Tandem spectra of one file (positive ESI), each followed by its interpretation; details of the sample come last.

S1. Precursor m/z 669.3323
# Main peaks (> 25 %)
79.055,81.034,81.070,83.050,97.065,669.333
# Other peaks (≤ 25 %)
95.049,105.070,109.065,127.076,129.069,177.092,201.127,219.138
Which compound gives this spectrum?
Candidate ion formulas, none certain: C41H46N2NaO5+ 0.20. RT = 633 s

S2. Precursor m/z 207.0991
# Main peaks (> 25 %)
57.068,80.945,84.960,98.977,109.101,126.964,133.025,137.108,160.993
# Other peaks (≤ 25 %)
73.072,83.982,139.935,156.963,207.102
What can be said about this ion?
Unknown. RT = 571 s

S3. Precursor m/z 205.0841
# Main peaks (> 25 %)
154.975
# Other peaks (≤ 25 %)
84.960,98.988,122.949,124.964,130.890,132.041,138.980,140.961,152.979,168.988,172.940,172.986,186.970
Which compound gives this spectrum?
Likely inorganic or metal-containing ion. Confidence 0.80. RT = 363 s

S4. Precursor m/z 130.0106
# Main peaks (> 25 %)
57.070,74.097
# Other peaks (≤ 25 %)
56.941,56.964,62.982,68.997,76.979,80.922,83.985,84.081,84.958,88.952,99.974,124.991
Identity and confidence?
Unknown. RT = 339 s

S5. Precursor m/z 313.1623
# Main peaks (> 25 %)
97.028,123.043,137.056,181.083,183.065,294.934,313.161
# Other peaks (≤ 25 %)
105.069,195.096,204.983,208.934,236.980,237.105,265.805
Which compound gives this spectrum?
Not annotated. RT = 530 s

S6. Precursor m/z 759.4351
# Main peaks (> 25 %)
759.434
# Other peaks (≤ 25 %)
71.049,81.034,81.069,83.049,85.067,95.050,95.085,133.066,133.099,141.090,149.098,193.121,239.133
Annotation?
Not annotated. RT = 650 s

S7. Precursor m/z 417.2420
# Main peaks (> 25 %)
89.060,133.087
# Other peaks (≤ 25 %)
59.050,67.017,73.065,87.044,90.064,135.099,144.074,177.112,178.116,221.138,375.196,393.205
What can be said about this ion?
Reads as magnesium adduct ion (MgC13H37N4O9+). Confidence 0.59. RT = 628 s

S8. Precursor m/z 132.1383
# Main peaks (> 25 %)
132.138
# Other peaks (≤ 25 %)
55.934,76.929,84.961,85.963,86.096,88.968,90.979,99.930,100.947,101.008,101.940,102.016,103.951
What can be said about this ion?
Precursor loses C2H6O to 86.096. RT = 214 s

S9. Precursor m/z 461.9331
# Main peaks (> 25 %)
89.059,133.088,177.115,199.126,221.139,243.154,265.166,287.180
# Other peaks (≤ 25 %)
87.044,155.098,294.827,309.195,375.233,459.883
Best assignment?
Unassigned. RT = 718 s

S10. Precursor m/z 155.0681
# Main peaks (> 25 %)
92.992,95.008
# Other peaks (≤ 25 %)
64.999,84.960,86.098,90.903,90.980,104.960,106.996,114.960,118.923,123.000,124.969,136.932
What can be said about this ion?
No annotation. RT = 427 s

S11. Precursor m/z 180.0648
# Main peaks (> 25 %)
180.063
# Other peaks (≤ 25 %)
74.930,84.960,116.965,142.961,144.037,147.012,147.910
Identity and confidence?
Ion formula probably C7H11NNaO3+. Another ion of the same compound would help confirm this. RT = 229 s

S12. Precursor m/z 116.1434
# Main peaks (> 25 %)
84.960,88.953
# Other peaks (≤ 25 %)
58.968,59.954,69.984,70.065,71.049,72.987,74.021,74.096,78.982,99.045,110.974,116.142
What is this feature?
Precursor loses C3H6 to 74.096. RT = 182 s

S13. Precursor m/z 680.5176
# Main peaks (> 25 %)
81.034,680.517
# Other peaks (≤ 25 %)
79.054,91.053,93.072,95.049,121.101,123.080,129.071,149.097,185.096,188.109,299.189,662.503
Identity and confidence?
Precursor loses H2O to 662.503. RT = 678 s

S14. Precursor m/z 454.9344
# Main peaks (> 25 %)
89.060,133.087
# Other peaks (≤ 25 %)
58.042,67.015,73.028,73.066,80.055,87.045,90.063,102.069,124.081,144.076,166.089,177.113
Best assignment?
Not annotated. RT = 714 s

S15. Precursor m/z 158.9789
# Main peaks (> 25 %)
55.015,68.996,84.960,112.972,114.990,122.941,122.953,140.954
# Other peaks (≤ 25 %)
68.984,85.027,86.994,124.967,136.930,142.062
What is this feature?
Precursor loses CO2 to 114.990, CH2O2 to 112.972. RT = 191 s

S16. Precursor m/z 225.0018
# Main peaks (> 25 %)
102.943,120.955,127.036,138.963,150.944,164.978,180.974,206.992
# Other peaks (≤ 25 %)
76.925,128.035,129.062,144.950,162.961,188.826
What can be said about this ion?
Precursor loses H2O to 206.992. RT = 174 s

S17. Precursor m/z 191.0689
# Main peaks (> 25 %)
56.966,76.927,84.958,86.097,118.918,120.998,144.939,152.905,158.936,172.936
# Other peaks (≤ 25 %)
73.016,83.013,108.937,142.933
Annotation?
Unassigned. RT = 485 s

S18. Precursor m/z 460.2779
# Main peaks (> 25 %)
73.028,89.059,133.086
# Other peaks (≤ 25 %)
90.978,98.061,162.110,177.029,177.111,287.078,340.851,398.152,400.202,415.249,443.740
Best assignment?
Ion formula probably C19H42NO11+. Another ion of the same compound would help confirm this. Confidence 0.70. RT = 523 s.
Annotated peaks: m/z 133.086 C6H13O3+; m/z 73.028 C3H5O2+

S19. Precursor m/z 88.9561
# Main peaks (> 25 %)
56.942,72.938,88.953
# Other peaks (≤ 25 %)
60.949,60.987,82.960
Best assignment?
Likely inorganic or metal-containing ion. A better scan would help confirm this. Confidence 0.70. RT = 645 s

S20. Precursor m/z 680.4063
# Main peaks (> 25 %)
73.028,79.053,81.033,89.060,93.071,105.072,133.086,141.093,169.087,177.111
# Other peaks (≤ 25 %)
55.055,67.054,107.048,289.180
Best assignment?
Unknown. RT = 610 s

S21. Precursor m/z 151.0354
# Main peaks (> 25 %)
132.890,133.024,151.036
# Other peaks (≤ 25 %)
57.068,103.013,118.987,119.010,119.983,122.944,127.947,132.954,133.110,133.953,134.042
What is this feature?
Precursor loses H2O to 133.024, CH4O to 119.010. RT = 234 s

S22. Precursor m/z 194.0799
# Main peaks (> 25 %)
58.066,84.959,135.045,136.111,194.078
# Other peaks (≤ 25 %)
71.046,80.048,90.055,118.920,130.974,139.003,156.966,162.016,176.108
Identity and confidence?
No annotation. RT = 305 s

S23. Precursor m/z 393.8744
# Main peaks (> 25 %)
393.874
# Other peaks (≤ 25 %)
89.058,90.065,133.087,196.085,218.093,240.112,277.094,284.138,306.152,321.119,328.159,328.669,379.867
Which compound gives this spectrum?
No annotation. RT = 687 s

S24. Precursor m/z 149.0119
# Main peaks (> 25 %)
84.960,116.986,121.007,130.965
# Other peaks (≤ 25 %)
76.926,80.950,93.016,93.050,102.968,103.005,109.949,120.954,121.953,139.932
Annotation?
Likely inorganic or metal-containing ion. Confidence 0.80. RT = 177 s

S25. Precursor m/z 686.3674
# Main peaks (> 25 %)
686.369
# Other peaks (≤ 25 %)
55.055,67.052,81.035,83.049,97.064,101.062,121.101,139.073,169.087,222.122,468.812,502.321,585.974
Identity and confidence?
No confident match or formula. RT = 613 s

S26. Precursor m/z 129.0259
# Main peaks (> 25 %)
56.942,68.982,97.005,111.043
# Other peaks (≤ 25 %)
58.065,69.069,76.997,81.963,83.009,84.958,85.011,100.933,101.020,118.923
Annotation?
No annotation. RT = 299 s

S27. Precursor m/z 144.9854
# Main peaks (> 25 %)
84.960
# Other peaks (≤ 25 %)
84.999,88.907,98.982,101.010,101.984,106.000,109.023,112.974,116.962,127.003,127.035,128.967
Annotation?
Likely inorganic or metal-containing ion. Confidence 0.80. RT = 228 s

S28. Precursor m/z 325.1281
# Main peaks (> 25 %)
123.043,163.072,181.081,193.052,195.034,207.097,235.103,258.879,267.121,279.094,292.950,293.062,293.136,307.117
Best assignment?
Precursor loses H2O to 307.117. RT = 541 s

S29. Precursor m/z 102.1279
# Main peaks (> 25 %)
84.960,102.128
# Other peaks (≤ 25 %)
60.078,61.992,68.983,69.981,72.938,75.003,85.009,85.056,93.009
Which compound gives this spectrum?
Ion formula probably C6H16N+. This spectrum alone may not be enough to confirm it. RT = 182 s

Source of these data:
Sample origin: Mus musculus
Mass spectrometer: 6545 Q-TOF LC/MS
Preparation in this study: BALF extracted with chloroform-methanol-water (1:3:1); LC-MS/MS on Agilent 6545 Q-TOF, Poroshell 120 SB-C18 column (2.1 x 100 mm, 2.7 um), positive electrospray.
This injection: material: bronchoalveolar lavage fluid; treatment: IL-4 engineered extracellular vesicles; health: ARDS (acute respiratory distress syndrome); extract: chloroform-methanol-water (1:3:1); latitude and longitude as deposited: 40.00 N, 83.02 W
Project: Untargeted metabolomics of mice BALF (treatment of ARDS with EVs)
Tags: BALF, Mouse, ARDS, Lung inflammation, Extracellular vesicles
